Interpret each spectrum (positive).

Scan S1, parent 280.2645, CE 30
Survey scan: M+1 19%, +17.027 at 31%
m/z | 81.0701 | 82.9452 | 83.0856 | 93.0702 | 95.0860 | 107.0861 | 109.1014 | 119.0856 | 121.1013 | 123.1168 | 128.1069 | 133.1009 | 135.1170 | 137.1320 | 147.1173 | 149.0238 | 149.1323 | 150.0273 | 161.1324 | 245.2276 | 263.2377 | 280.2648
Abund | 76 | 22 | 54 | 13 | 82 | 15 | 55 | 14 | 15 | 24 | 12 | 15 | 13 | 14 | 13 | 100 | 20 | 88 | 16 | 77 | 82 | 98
ion | C6H9+ | - | C6H11+ | C7H9+ | C7H11+ | C8H11+ | C8H13+ | C9H11+ | C9H13+ | C9H15+ | C7H14NO+ | C10H13+ | C10H15+ | C10H17+ | C11H15+ | - | C11H17+ | - | - | C18H29+ | C18H31O+ | C18H34NO+ precursor
Annotation?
Ion formula C18H34NO+; adduct and structure open. RT = 600 s

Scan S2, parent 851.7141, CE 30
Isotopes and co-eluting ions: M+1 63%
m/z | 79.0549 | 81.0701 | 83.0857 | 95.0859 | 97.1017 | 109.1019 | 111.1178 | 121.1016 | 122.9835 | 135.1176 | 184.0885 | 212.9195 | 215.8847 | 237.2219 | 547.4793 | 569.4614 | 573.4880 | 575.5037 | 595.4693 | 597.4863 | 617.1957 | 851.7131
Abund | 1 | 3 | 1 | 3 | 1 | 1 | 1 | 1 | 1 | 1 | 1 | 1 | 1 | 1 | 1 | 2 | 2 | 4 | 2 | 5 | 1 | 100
ion | C6H7+ | C6H9+ | C6H11+ | C7H11+ | C7H13+ | C8H13+ | C8H15+ | C9H13+ | - | C10H15+ | C13H12O+• | - | - | C16H29O+ | - | - | C35H66NaO4+ | C35H68NaO4+ | - | C37H66NaO4+ | - | C53H96NaO6+ precursor
Which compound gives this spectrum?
Likely formula C53H96O6 ([M+Na]+, ion C53H96NaO6+). Class: Glycerolipids. RT = 609 s

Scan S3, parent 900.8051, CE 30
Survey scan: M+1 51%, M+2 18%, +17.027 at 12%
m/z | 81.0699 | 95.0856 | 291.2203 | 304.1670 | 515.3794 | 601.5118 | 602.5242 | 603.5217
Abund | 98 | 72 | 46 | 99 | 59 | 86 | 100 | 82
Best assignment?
Tentative composition C57H106NO6+. RT = 612 s

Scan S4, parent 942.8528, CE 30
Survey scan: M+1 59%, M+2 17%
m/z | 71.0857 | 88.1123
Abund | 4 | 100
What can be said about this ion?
Tentative composition C60H112NO6+. RT = 613 s

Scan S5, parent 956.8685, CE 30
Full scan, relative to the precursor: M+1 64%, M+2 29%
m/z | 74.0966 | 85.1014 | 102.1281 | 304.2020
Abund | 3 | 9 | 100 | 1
ion | - | C6H13+ | - | -
What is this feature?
Tentative composition C61H114NO6+. RT = 613 s

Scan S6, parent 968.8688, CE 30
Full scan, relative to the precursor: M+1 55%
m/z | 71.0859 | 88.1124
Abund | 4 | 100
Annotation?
Tentative composition C62H114NO6+. Class: Glycerolipids. RT = 614 s

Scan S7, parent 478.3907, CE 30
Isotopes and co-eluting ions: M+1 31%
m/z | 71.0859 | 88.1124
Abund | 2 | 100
ion | - | C5H14N+
Best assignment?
Tentative composition C29H52NO4+. RT = 614 s

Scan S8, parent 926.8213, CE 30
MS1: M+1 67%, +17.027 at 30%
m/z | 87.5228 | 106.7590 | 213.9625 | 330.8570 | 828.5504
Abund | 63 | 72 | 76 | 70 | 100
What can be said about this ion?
Tentative composition C59H108NO6+. Much of the strong signal is not assigned to this ion. RT = 614 s

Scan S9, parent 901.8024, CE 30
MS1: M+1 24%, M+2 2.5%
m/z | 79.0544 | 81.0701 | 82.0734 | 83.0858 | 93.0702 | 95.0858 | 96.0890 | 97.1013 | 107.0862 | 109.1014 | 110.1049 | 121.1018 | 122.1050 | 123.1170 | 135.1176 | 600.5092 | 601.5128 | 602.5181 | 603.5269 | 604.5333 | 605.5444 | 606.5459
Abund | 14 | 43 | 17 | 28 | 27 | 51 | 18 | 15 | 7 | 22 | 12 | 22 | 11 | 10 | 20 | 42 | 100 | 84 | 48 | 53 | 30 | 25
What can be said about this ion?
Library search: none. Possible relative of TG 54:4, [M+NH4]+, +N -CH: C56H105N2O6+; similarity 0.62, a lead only. Formula: undetermined. Low-mass fragments fit 135.1176 C10H15+, 123.1170 C9H15+, 121.1018 C9H13+, 109.1014 C8H13+, 107.0862 C8H11+, 97.1013 C7H13+, 95.0858 C7H11+, 93.0702 C7H9+, 83.0858 C6H11+, 81.0701 C6H9+, 79.0544 C6H7+. RT = 618 s

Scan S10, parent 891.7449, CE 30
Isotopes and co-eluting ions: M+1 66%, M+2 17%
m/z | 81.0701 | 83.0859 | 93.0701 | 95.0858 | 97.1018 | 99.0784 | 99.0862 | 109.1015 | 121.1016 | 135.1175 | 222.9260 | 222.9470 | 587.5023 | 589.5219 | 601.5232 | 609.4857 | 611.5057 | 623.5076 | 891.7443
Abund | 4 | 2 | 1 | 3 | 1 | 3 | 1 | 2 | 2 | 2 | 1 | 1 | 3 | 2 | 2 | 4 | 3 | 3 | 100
ion | C6H9+ | C6H11+ | C7H9+ | C7H11+ | C7H13+ | - | - | C8H13+ | C9H13+ | C10H15+ | - | - | C36H68NaO4+ | C38H69O4+ | - | C38H66NaO4+ | C40H67O4+ | - | C56H100NaO6+ precursor
Which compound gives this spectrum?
Tentative composition C56H100NaO6+. RT = 626 s

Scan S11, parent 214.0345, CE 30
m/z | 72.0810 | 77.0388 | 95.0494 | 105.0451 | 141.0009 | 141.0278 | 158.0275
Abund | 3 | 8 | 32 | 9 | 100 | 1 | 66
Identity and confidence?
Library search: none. Formula: undetermined. The spectrum may be mixed. RT = 626 s

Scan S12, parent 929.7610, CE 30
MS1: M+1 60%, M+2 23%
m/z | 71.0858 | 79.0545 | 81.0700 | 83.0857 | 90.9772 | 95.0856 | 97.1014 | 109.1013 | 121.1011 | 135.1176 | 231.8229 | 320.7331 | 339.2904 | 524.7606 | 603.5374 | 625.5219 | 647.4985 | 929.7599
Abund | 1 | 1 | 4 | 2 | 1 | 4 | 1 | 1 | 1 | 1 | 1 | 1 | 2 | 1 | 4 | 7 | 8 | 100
ion | C5H11+ | C6H7+ | C6H9+ | C6H11+ | - | C7H11+ | C7H13+ | C8H13+ | C9H13+ | C10H15+ | - | - | C21H39O3+ | - | C39H71O4+ | C41H69O4+ | - | C59H102NaO6+ precursor
Best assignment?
Ion formula C59H102NaO6+; adduct and structure open. Class: Glycerolipids. RT = 629 s

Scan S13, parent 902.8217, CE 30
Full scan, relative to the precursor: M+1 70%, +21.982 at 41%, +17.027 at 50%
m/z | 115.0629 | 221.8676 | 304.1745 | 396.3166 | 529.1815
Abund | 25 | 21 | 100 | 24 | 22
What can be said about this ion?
Tentative composition C57H108NO6+. RT = 632 s

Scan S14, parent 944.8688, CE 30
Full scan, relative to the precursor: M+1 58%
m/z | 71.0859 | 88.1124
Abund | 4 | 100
ion | C5H11+ | -
What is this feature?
Tentative composition C60H114NO6+. RT = 632 s

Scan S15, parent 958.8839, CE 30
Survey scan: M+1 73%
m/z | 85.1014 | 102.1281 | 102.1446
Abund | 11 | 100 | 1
ion | C6H13+ | - | -
What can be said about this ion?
Tentative composition C61H116NO6+. RT = 633 s

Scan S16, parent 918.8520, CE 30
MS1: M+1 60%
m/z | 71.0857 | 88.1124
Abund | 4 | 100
ion | C5H11+ | -
Identity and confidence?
Tentative composition C58H112NO6+. RT = 634 s

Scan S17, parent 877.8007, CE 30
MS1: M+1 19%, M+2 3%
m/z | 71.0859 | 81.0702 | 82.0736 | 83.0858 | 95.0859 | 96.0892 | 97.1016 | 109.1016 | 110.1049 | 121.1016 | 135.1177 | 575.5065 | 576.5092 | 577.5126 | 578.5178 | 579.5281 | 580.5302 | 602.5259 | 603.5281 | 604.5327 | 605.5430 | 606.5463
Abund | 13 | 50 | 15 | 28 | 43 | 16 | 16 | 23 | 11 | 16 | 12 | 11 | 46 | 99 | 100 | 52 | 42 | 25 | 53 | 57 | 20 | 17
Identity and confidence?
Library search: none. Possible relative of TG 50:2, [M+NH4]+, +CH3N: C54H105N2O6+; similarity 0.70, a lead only. Formula: undetermined. Low-mass fragments fit 135.1177 C10H15+, 121.1016 C9H13+, 109.1016 C8H13+, 97.1016 C7H13+, 95.0859 C7H11+, 83.0858 C6H11+, 81.0702 C6H9+, 71.0859 C5H11+. RT = 636 s

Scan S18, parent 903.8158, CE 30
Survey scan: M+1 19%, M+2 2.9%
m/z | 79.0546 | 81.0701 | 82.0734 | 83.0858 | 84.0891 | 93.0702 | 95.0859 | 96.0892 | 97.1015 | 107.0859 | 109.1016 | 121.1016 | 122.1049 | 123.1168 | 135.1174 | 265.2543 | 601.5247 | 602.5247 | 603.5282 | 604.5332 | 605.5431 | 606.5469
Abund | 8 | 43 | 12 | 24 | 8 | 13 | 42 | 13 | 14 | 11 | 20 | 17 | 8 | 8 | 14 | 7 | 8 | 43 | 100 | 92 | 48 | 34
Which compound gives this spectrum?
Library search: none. Formula: undetermined. Low-mass fragments fit 135.1174 C10H15+, 121.1016 C9H13+, 109.1016 C8H13+, 107.0859 C8H11+, 97.1015 C7H13+, 95.0859 C7H11+, 93.0702 C7H9+, 83.0858 C6H11+, 81.0701 C6H9+, 79.0546 C6H7+. RT = 639 s

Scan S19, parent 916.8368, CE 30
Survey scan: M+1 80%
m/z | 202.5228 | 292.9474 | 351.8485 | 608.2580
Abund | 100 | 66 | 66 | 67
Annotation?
Tentative composition C58H110NO6+. Much of the strong signal is not assigned to this ion. RT = 647 s

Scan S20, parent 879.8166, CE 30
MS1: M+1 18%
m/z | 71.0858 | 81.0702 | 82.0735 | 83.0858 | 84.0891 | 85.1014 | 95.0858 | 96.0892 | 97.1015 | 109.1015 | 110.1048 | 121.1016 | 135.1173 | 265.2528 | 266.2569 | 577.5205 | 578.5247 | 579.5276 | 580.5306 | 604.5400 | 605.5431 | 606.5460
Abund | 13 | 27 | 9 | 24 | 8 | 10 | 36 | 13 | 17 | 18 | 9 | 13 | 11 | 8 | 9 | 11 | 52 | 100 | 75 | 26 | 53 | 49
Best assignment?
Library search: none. Formula: undetermined. Low-mass fragments fit 135.1173 C10H15+, 121.1016 C9H13+, 109.1015 C8H13+, 97.1015 C7H13+, 95.0858 C7H11+, 85.1014 C6H13+, 83.0858 C6H11+, 81.0702 C6H9+, 71.0858 C5H11+. RT = 656 s

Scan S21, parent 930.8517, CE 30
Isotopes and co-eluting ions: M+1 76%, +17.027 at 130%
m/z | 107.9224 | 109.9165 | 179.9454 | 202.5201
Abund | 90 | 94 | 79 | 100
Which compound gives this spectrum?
Tentative composition C59H112NO6+. This scan alone may not settle the call. Much of the strong signal is not assigned to this ion. RT = 656 s

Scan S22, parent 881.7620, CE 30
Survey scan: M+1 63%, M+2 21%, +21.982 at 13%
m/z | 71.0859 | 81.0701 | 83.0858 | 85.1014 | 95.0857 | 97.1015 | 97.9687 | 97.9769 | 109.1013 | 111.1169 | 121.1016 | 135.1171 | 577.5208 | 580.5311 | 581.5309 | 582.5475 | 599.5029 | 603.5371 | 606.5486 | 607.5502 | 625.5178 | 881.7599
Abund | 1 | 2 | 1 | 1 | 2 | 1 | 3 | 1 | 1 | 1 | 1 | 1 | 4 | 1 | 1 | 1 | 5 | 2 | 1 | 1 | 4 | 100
ion | C5H11+ | C6H9+ | C6H11+ | C6H13+ | C7H11+ | C7H13+ | - | - | C8H13+ | C8H15+ | C9H13+ | C10H15+ | C37H69O4+ | - | C40H69O2+ | - | C37H68NaO4+ | C39H71O4+ | - | - | C39H70NaO4+ | C55H102NaO6+ precursor
Identity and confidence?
Likely formula C55H102O6 ([M+Na]+, ion C55H102NaO6+). Class: Glycerolipids. RT = 657 s

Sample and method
Source: Homo sapiens
Acquired on: Thermo Q Exactive Plus Orbitrap
Method: CSH, positive mode
Material: jejunum lumen supernatant
Time: time point 8
This injection: factor: Time point 8
Study: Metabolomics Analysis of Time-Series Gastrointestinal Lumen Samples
